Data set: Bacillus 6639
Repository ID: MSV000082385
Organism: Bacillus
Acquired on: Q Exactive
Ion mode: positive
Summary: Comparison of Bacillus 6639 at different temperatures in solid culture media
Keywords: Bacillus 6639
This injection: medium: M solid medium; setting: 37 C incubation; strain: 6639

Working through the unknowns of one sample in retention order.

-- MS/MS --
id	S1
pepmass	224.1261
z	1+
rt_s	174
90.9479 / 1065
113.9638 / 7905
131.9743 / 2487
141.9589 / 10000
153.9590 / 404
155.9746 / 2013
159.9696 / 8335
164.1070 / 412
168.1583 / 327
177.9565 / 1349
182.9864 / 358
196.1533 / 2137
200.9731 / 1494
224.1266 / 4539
Likely inorganic or metal-containing ion.

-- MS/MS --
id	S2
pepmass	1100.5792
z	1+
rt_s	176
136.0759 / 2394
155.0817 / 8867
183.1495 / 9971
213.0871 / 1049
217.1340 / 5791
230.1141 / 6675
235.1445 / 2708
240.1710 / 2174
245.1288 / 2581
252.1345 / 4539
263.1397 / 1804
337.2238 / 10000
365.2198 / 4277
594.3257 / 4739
Tentatively CCC(C)C(NC(=O)C1CCCN1C(=O)CNC(=O)C1CCCN1C(=O)C(Cc1ccccc1)NC(=O)C1CCCN1C(=O)C(Cc1ccc(O)cc1)NC(=O)C(N)C(C)C)C(=O)N1CCCC1C(=O)NC(CC(N)=O)C(=O)O or a related isomer (C55H77N11O13, [M+H]+). Likely class: Carboxylic acids and derivatives.
Fragment ions: m/z 136.0759 C8H10NO+ | m/z 155.0817 C7H11N2O2+ | m/z 183.1495 C10H19N2O+ | m/z 213.0871 C9H13N2O4+ | m/z 217.1340 C13H17N2O+ | m/z 235.1445 C13H19N2O2+ | m/z 240.1710 C12H22N3O2+ | m/z 245.1288 C14H17N2O2+ | m/z 252.1345 C12H18N3O3+ | m/z 263.1397 C14H19N2O3+ | m/z 337.2238 C17H29N4O3+ | m/z 365.2198 C19H25N8+
Candidates for C55H77N11O13 [M+H]+, with the chance of each: CCC(C)C(NC(=O)C1CCCN1C(=O)CNC(=O)C1CCCN1C(=O)C(Cc1ccccc1)NC(=O)C1CCCN1C(=O)C(Cc1ccc(O)cc1)NC(=O)C(N)C(C)C)C(=O)N1CCCC1C(=O)NC(CC(N)=O)C(=O)O: 20% | something else: 80%

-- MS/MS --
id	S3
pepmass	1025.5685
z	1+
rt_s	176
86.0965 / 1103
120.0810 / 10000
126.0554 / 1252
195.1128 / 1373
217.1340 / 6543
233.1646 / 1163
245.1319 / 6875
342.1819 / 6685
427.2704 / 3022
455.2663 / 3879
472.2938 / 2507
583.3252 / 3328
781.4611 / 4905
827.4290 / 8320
Best ion formula, uncertain: C50H77N10O13+.
Fragment ions: m/z 86.0965 C5H12N+ | m/z 120.0810 C8H10N+ | m/z 126.0554 C6H8NO2+ | m/z 195.1128 C10H15N2O2+ | m/z 217.1340 C13H17N2O+ | m/z 233.1646 C14H21N2O+ | m/z 342.1819 C19H24N3O3+ | m/z 472.2938 C26H34N9+

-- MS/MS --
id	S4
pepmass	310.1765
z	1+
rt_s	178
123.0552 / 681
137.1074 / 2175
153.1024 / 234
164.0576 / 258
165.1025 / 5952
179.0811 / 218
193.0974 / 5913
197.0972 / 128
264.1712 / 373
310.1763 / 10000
Likely formula C15H23N3O4 ([M+H]+, ion C15H24N3O4+). Likely class: Carboxylic acids and derivatives.
Fragment ions: m/z 123.0552 C6H7N2O+ (loss of C9H17NO3) | m/z 137.1074 C8H13N2+ (loss of C7H11NO4) | m/z 165.1025 C9H13N2O+ (loss of C6H11NO3) | m/z 193.0974 C10H13N2O2+ (loss of C5H11NO2) | m/z 264.1712 C14H22N3O2+ (loss of CH2O2) | m/z 310.1763 precursor

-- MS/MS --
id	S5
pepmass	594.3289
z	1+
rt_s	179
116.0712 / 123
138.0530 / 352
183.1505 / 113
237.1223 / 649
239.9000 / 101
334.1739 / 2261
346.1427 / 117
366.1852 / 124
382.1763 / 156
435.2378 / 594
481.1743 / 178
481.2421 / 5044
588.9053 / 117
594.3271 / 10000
Tentatively CC(C)CC(NC(=O)C(Cc1ccccc1)NC(=O)C1CCCN1C(=O)C1CCCN1C(=O)C(N)C(C)C)C(=O)O or a related isomer (C30H45N5O6, [M+Na]+). Likely class: Polypeptides.
Fragment ions: m/z 138.0530 C5H9NNaO2+ | m/z 237.1223 C10H15N5O2+• | m/z 334.1739 C15H25N3NaO4+ | m/z 481.2421 C24H34N4NaO5+ (loss of C6H11NO) | m/z 594.3271 precursor
Candidates for C30H45N5O6 [M+Na]+, with the chance of each: CC(C)CC(NC(=O)C(Cc1ccccc1)NC(=O)C1CCCN1C(=O)C1CCCN1C(=O)C(N)C(C)C)C(=O)O: 37% | CCC(C)C(NC(=O)C(Cc1ccccc1)NC(=O)C1CCCN1C(=O)C1CCCN1C(=O)C(N)C(C)C)C(=O)O (in silico): 7% | something else: 56%

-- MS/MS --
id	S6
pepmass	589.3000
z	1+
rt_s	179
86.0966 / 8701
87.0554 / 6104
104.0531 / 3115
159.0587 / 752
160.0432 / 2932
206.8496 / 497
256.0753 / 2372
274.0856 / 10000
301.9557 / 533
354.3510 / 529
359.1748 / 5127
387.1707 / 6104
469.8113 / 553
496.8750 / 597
Low-mass fragments fit 87.0554 C3H7N2O+, 86.0966 C5H12N+. Often a marker: 86.0966 (leucine or isoleucine immonium); isomers are possible.

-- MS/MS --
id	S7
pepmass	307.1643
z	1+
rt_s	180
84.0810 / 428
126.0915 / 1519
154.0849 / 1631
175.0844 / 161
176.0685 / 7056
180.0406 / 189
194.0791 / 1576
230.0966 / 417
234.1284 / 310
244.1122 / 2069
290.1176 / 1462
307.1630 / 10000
Best ion formula, uncertain: C14H24N2NaO4+.
Fragment ions: m/z 84.0810 C5H10N+ | m/z 126.0915 C7H12NO+ (loss of C7H12NNaO3) | m/z 176.0685 C8H11NNaO2+ (loss of C6H13NO2) | m/z 194.0791 C8H13NNaO3+ (loss of C6H11NO) | m/z 307.1630 precursor

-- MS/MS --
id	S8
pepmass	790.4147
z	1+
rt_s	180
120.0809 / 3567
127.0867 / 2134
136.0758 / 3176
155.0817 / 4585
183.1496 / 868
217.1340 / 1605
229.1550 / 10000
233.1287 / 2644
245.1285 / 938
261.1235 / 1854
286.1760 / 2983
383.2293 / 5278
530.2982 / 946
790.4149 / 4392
Likely CCC(C)C(NC(=O)C1CCCN1C(=O)CNC(=O)C1CCCN1C(=O)C(Cc1ccccc1)NC(=O)C1CCCN1C(=O)C(N)Cc1ccc(O)cc1)C(=O)O or a close isomer (C41H55N7O9, [M+H]+).
Fragment ions: m/z 120.0809 C8H10N+ | m/z 127.0867 C6H11N2O+ | m/z 136.0758 C8H10NO+ | m/z 155.0817 C7H11N2O2+ | m/z 183.1496 C10H19N2O+ | m/z 217.1340 C13H17N2O+ | m/z 229.1550 C11H21N2O3+ | m/z 233.1287 C13H17N2O2+ | m/z 245.1285 C14H17N2O2+ | m/z 261.1235 C14H17N2O3+ | m/z 286.1760 C13H24N3O4+ | m/z 383.2293 C18H31N4O5+ | m/z 530.2982 C27H40N5O6+ | m/z 790.4149 precursor
Candidates for C41H55N7O9 [M+H]+, with the chance of each: CCC(C)C(NC(=O)C1CCCN1C(=O)CNC(=O)C1CCCN1C(=O)C(Cc1ccccc1)NC(=O)C1CCCN1C(=O)C(N)Cc1ccc(O)cc1)C(=O)O: 72% | something else: 28%

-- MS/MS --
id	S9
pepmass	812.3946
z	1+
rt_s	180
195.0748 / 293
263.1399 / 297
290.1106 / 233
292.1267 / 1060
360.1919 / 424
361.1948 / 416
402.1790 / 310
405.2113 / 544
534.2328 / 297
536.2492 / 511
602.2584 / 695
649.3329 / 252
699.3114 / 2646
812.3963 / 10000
Tentatively CCC(C)C(NC(=O)C1CCCN1C(=O)CNC(=O)C1CCCN1C(=O)C(Cc1ccccc1)NC(=O)C1CCCN1C(=O)C(N)Cc1ccc(O)cc1)C(=O)O or a related isomer (C41H55N7O9, [M+Na]+).
Fragment ions: m/z 195.0748 C7H12N2NaO3+ | m/z 292.1267 C12H19N3NaO4+ | m/z 402.1790 C22H25N3NaO3+ | m/z 699.3114 C35H44N6NaO8+ (loss of C6H11NO) | m/z 812.3963 precursor
Candidates for C41H55N7O9 [M+Na]+, with the chance of each: CCC(C)C(NC(=O)C1CCCN1C(=O)CNC(=O)C1CCCN1C(=O)C(Cc1ccccc1)NC(=O)C1CCCN1C(=O)C(N)Cc1ccc(O)cc1)C(=O)O: 59% | CC(C)CC(NC(=O)C1CCCN1C(=O)CNC(=O)C1CCCN1C(=O)C(Cc1ccccc1)NC(=O)C1CCCN1C(=O)C(N)Cc1ccc(O)cc1)C(=O)O (in silico): 3% | something else: 38%

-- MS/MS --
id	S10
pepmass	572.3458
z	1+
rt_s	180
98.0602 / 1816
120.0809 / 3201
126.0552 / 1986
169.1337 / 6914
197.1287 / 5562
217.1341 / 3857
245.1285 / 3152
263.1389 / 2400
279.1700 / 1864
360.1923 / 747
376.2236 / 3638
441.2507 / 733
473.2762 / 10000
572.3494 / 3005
Tentatively CC(C)CC(NC(=O)C(Cc1ccccc1)NC(=O)C1CCCN1C(=O)C1CCCN1C(=O)C(N)C(C)C)C(=O)O or a related isomer (C30H45N5O6, [M+H]+). Likely class: Polypeptides.
Fragment ions: m/z 98.0602 C5H8NO+ | m/z 120.0809 C8H10N+ | m/z 126.0552 C6H8NO2+ | m/z 169.1337 C9H17N2O+ | m/z 197.1287 C10H17N2O2+ | m/z 217.1341 C13H17N2O+ | m/z 245.1285 C14H17N2O2+ | m/z 263.1389 C14H19N2O3+ | m/z 279.1700 C15H23N2O3+ | m/z 360.1923 C19H26N3O4+ | m/z 376.2236 C20H30N3O4+ (loss of C10H16N2O2) | m/z 441.2507 C24H33N4O4+ (loss of C6H13NO2) | m/z 473.2762 C25H37N4O5+ (loss of C5H9NO) | m/z 572.3494 precursor
Candidates for C30H45N5O6 [M+H]+, with the chance of each: CC(C)CC(NC(=O)C(Cc1ccccc1)NC(=O)C1CCCN1C(=O)C1CCCN1C(=O)C(N)C(C)C)C(=O)O: 57% | CCC(C)C(NC(=O)C(Cc1ccccc1)NC(=O)C1CCCN1C(=O)C1CCCN1C(=O)C(N)C(C)C)C(=O)O (in silico): 5% | something else: 38%

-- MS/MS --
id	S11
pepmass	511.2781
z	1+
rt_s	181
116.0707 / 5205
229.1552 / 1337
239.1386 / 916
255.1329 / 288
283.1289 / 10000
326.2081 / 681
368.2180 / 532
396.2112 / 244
Best ion formula, uncertain: C24H39N4O8+.
Fragment ions: m/z 116.0707 C5H10NO2+ | m/z 229.1552 C11H21N2O3+ | m/z 239.1386 C12H19N2O3+ | m/z 283.1289 C13H19N2O5+ | m/z 326.2081 C16H28N3O4+ (loss of C8H11NO4) | m/z 368.2180 C18H30N3O5+ (loss of C6H9NO3)

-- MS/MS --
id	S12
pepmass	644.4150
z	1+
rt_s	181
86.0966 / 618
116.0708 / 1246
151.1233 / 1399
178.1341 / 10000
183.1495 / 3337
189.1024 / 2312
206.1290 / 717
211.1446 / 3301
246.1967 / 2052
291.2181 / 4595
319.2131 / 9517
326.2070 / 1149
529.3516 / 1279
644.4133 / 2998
Low-mass fragments fit 151.1233 C9H15N2+, 116.0708 C5H10NO2+, 86.0966 C5H12N+.

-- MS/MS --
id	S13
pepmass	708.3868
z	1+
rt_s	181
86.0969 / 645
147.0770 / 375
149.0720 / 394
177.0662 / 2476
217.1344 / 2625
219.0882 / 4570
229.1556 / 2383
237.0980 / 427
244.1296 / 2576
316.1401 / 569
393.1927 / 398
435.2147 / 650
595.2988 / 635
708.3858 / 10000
Low-mass fragments fit 147.0770 C5H11N2O3+, 86.0969 C5H12N+.

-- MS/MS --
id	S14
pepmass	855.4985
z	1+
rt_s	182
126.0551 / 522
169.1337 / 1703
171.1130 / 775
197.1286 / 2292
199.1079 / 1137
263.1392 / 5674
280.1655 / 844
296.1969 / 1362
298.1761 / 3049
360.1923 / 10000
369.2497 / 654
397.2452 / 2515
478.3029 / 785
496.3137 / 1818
Tentatively CC(C)C(NC(=O)C(NC(=O)C1CCCN1C(=O)C(N)C(C)O)C(C)C)C(=O)NC(C(=O)N1CCCC1C(=O)N1CCCC1C(=O)NC(Cc1ccccc1)C(=O)O)C(C)C or a related isomer (C43H66N8O10, [M+H]+). Likely class: Polypeptides.
Fragment ions: m/z 126.0551 C6H8NO2+ | m/z 169.1337 C9H17N2O+ | m/z 171.1130 C8H15N2O2+ | m/z 197.1286 C10H17N2O2+ | m/z 199.1079 C9H15N2O3+ | m/z 263.1392 C14H19N2O3+ | m/z 280.1655 C14H22N3O3+ | m/z 296.1969 C15H26N3O3+ | m/z 298.1761 C14H24N3O4+ | m/z 496.3137 C24H42N5O6+
Candidates for C43H66N8O10 [M+H]+, with the chance of each: CC(C)C(NC(=O)C(NC(=O)C1CCCN1C(=O)C(N)C(C)O)C(C)C)C(=O)NC(C(=O)N1CCCC1C(=O)N1CCCC1C(=O)NC(Cc1ccccc1)C(=O)O)C(C)C: 64% | something else: 36%

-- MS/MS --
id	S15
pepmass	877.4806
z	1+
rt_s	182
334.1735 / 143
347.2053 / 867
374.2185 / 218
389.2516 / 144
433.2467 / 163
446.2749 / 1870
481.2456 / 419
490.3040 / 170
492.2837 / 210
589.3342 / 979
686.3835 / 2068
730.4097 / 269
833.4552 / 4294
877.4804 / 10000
Likely formula C43H66N8O10 ([M+Na]+, ion C43H66N8NaO10+). Likely class: Polypeptides.
Fragment ions: m/z 686.3835 C32H53N7NaO8+ (loss of C11H13NO2) | m/z 730.4097 C34H57N7NaO9+ (loss of C9H9NO) | m/z 877.4804 precursor
Candidates for C43H66N8O10 [M+Na]+, with the chance of each: CC(C)C(NC(=O)C(NC(=O)C1CCCN1C(=O)C(N)C(C)O)C(C)C)C(=O)NC(C(=O)N1CCCC1C(=O)N1CCCC1C(=O)NC(Cc1ccccc1)C(=O)O)C(C)C: 48% | something else: 52%

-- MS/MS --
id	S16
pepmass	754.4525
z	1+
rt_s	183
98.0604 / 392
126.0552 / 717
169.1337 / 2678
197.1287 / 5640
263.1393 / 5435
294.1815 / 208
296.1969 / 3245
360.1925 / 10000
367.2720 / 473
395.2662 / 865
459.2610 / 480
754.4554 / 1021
Best ion formula, uncertain: C39H60N7O8+.
Fragment ions: m/z 126.0552 C6H8NO2+ | m/z 169.1337 C9H17N2O+ | m/z 197.1287 C10H17N2O2+ | m/z 263.1393 C14H19N2O3+ | m/z 296.1969 C15H26N3O3+ | m/z 395.2662 C20H35N4O4+ | m/z 459.2610 C24H35N4O5+ | m/z 754.4554 precursor
Candidates for C39H59N7O8 [M+H]+, with the chance of each: CC(C)C(NC(=O)C1CCCN1)C(=O)NC(C(=O)NC(C(=O)N1CCCC1C(=O)N1CCCC1C(=O)NC(Cc1ccccc1)C(=O)O)C(C)C)C(C)C (in silico): 7% | CC(C)C(N)C(=O)N1CCCC1C(=O)NC(C(=O)NC(C(=O)N1CCCC1C(=O)N1CCCC1C(=O)NC(Cc1ccccc1)C(=O)O)C(C)C)C(C)C (in silico): 3% | something else: 90%

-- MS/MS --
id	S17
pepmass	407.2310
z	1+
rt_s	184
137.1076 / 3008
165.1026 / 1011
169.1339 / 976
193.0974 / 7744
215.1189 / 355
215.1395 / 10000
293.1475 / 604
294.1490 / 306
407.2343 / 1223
Likely formula C20H30N4O5 ([M+H]+, ion C20H31N4O5+).
Fragment ions: m/z 137.1076 C8H13N2+ | m/z 165.1026 C9H13N2O+ | m/z 169.1339 C9H17N2O+ | m/z 193.0974 C10H13N2O2+ | m/z 215.1395 C10H19N2O3+ (loss of C10H12N2O2)

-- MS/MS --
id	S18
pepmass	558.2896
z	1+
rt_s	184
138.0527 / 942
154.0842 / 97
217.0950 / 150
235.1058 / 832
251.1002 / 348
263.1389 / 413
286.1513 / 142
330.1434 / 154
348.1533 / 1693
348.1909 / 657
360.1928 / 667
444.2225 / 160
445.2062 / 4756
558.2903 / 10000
Likely formula C26H41N5O7 ([M+Na]+, ion C26H41N5NaO7+).
Fragment ions: m/z 138.0527 C5H9NNaO2+ | m/z 235.1058 C10H16N2NaO3+ | m/z 251.1002 C10H16N2NaO4+ | m/z 263.1389 C14H19N2O3+ | m/z 348.1533 C15H23N3NaO5+ | m/z 445.2062 C20H30N4NaO6+ (loss of C6H11NO) | m/z 558.2903 precursor
Candidates for C26H41N5O7 [M+Na]+, with the chance of each: CCC(C)C(NC(=O)C1CCCN1C(=O)C1CCCN1C(=O)C(NC(=O)C1CCC(=O)N1)C(C)C)C(=O)O (in silico): 9% | CC(C)CC(NC(=O)C1CCCN1C(=O)C1CCCN1C(=O)C(NC(=O)C1CCC(=O)N1)C(C)C)C(=O)O (in silico): 4% | something else: 87%

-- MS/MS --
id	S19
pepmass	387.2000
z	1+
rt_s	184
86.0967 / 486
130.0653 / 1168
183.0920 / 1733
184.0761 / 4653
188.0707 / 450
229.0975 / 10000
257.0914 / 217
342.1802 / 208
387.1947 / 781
Low-mass fragments fit 130.0653 C9H8N+. Formula candidates: C18H28N4NaO4+ (score 0.19, explains 78%).

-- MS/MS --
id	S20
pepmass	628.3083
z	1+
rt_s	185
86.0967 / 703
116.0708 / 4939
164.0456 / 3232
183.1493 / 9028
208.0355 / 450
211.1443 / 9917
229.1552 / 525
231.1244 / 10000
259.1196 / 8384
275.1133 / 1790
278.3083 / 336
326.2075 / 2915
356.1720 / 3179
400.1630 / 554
Likely formula C30H41N7O8 ([M+H]+, ion C30H42N7O8+).
Fragment ions: m/z 86.0967 C5H12N+ | m/z 116.0708 C5H10NO2+ | m/z 164.0456 C7H6N3O2+ | m/z 183.1493 C10H19N2O+ | m/z 208.0355 C8H6N3O4+ | m/z 211.1443 C11H19N2O2+ | m/z 229.1552 C11H21N2O3+ | m/z 231.1244 C12H15N4O+ | m/z 259.1196 C13H15N4O2+ | m/z 326.2075 C16H28N3O4+ | m/z 356.1720 C18H22N5O3+

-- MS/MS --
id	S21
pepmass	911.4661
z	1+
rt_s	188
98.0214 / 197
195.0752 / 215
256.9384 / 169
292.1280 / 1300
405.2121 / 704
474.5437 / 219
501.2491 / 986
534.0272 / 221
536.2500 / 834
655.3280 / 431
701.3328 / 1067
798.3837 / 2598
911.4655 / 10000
Tentatively CCC(C)C(NC(=O)C1CCCN1C(=O)CNC(=O)C1CCCN1C(=O)C(Cc1ccccc1)NC(=O)C1CCCN1C(=O)C(Cc1ccc(O)cc1)NC(=O)C(N)C(C)C)C(=O)O or a related isomer (C46H64N8O10, [M+Na]+). Likely class: Carboxylic acids and derivatives.
Fragment ions: m/z 98.0214 C2H5NNaO2+ | m/z 292.1280 C13H15N7Na+ | m/z 911.4655 precursor
Candidates for C46H64N8O10 [M+Na]+, with the chance of each: CCC(C)C(NC(=O)C1CCCN1C(=O)CNC(=O)C1CCCN1C(=O)C(Cc1ccccc1)NC(=O)C1CCCN1C(=O)C(Cc1ccc(O)cc1)NC(=O)C(N)C(C)C)C(=O)O: 56% | something else: 44%

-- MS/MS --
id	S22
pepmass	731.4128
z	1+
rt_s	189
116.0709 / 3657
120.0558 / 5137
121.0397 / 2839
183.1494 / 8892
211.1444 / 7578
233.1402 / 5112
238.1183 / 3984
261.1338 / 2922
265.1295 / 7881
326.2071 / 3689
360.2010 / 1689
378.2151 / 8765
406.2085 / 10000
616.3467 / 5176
Low-mass fragments fit 120.0558 C6H6N3+, 116.0709 C5H10NO2+. Formula candidates: C40H55N6O7+ (score 0.09, explains 92%).

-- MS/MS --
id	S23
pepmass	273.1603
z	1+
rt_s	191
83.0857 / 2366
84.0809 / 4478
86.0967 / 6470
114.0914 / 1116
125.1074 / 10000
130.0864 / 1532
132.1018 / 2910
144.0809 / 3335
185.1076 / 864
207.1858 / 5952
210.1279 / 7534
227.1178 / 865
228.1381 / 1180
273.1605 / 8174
Mass differences fit CH3NO to 228.1381. Low-mass fragments fit 144.0809 C10H10N+, 125.1074 C7H13N2+, 114.0914 C6H12NO+, 86.0967 C5H12N+, 84.0809 C5H10N+, 83.0857 C6H11+. Often a marker: 86.0967 (leucine or isoleucine immonium), 84.0809 (lysine or pipecolate immonium); isomers are possible. Formula candidates: C16H21N2O2+ (score 0.23, explains 81%).

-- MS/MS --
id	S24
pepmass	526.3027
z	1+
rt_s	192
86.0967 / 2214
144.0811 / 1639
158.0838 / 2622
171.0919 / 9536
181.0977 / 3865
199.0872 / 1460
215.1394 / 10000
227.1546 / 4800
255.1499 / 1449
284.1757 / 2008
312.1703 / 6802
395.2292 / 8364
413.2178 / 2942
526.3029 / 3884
Best ion formula, uncertain: C28H40N5O5+.
Fragment ions: m/z 86.0967 C5H12N+ | m/z 144.0811 C10H10N+ | m/z 158.0838 C10H10N2+• | m/z 171.0919 C11H11N2+ | m/z 181.0977 C9H13N2O2+ | m/z 199.0872 C12H11N2O+ | m/z 215.1394 C10H19N2O3+ | m/z 227.1546 C15H19N2+ | m/z 255.1499 C16H19N2O+ | m/z 284.1757 C17H22N3O+ | m/z 312.1703 C18H22N3O2+ | m/z 395.2292 C19H31N4O5+ (loss of C9H9N) | m/z 413.2178 C22H29N4O4+ (loss of C6H11NO) | m/z 526.3029 precursor
Candidates for C28H39N5O5 [M+H]+, with the chance of each: CC(C)CC1NC(C(=O)NCC(=O)N2CCCC2C(=O)NC(C(=O)O)C(C)C)Cc2c[nH]c3cccc1c23 (in silico): 11% | something else: 89%

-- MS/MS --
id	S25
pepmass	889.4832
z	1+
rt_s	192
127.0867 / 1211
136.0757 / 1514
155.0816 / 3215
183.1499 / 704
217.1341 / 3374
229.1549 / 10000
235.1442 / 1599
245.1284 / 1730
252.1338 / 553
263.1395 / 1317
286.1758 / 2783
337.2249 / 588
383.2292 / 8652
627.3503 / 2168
Tentatively CCC(C)C(NC(=O)C1CCCN1C(=O)CNC(=O)C1CCCN1C(=O)C(Cc1ccccc1)NC(=O)C1CCCN1C(=O)C(Cc1ccc(O)cc1)NC(=O)C(N)C(C)C)C(=O)O or a related isomer (C46H64N8O10, [M+H]+). Likely class: Carboxylic acids and derivatives.
Fragment ions: m/z 127.0867 C6H11N2O+ | m/z 136.0757 C8H10NO+ | m/z 155.0816 C7H11N2O2+ | m/z 183.1499 C10H19N2O+ | m/z 217.1341 C13H17N2O+ | m/z 229.1549 C11H21N2O3+ | m/z 235.1442 C13H19N2O2+ | m/z 245.1284 C14H17N2O2+ | m/z 252.1338 C12H18N3O3+ | m/z 263.1395 C14H19N2O3+ | m/z 286.1758 C13H24N3O4+ | m/z 627.3503 C32H47N6O7+
Candidates for C46H64N8O10 [M+H]+, with the chance of each: CCC(C)C(NC(=O)C1CCCN1C(=O)CNC(=O)C1CCCN1C(=O)C(Cc1ccccc1)NC(=O)C1CCCN1C(=O)C(Cc1ccc(O)cc1)NC(=O)C(N)C(C)C)C(=O)O: 37% | CCC(C)C(NC(=O)C1CCCN1C(=O)CNC(=O)C1CCCN1C(=O)C(Cc1ccccc1)NC(=O)C1CCCN1C(=O)C(NC(=O)C(N)Cc1ccc(O)cc1)C(C)C)C(=O)O (in silico): 3% | something else: 60%

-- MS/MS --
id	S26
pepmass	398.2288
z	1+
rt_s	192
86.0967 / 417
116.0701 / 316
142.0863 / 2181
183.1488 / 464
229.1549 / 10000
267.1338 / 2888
Likely formula C19H31N3O6 ([M+H]+, ion C19H32N3O6+). Likely class: Carboxylic acids and derivatives.
Fragment ions: m/z 86.0967 C5H12N+ | m/z 142.0863 C7H12NO2+ | m/z 183.1488 C10H19N2O+ | m/z 229.1549 C11H21N2O3+ (loss of C8H11NO3) | m/z 267.1338 C13H19N2O4+ (loss of C6H13NO2)
Candidates for C19H31N3O6 [M+H]+, with the chance of each: CCC(C)C(NC(=O)C1CCCN1C(=O)C1CCCN1C(=O)C(C)O)C(=O)O (in silico): 12% | something else: 88%

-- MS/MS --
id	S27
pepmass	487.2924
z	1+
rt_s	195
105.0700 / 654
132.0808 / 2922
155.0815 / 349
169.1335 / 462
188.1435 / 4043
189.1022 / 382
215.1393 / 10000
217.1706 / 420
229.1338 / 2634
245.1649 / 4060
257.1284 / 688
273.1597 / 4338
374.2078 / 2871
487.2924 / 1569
Likely formula C26H38N4O5 ([M+H]+, ion C26H39N4O5+).
Fragment ions: m/z 105.0700 C8H9+ | m/z 132.0808 C9H10N+ | m/z 169.1335 C9H17N2O+ | m/z 188.1435 C13H18N+ | m/z 215.1393 C10H19N2O3+ | m/z 217.1706 C14H21N2+ | m/z 229.1338 C14H17N2O+ | m/z 245.1649 C15H21N2O+ | m/z 257.1284 C15H17N2O2+ | m/z 273.1597 C16H21N2O2+ | m/z 374.2078 C20H28N3O4+ (loss of C6H11NO) | m/z 487.2924 precursor

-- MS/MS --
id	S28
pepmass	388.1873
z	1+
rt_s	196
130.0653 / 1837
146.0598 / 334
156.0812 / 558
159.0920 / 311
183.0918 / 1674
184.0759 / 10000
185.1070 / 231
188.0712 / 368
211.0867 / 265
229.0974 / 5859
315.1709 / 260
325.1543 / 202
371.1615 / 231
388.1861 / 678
Formula candidates: C20H26N3O5+ (score 0.77, explains 100%). Top candidate: [M+H]+ of C20H25N3O5. Assuming C20H26N3O5+: peaks explained: 229.0974 C13H13N2O2+, 184.0759 C12H10NO+, 183.0918 C12H11N2+, 156.0812 C11H10N+, 130.0653 C9H8N+.

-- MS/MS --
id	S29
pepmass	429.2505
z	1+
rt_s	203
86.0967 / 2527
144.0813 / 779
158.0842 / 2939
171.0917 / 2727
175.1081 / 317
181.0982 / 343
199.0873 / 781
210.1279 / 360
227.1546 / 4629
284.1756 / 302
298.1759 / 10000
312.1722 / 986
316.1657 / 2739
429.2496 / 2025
Likely formula C23H32N4O4 ([M+H]+, ion C23H33N4O4+).
Fragment ions: m/z 86.0967 C5H12N+ | m/z 144.0813 C10H10N+ | m/z 158.0842 C10H10N2+• | m/z 171.0917 C11H11N2+ | m/z 199.0873 C12H11N2O+ | m/z 227.1546 C15H19N2+ | m/z 298.1759 C14H24N3O4+ (loss of C9H9N) | m/z 316.1657 C17H22N3O3+ (loss of C6H11NO) | m/z 429.2496 precursor
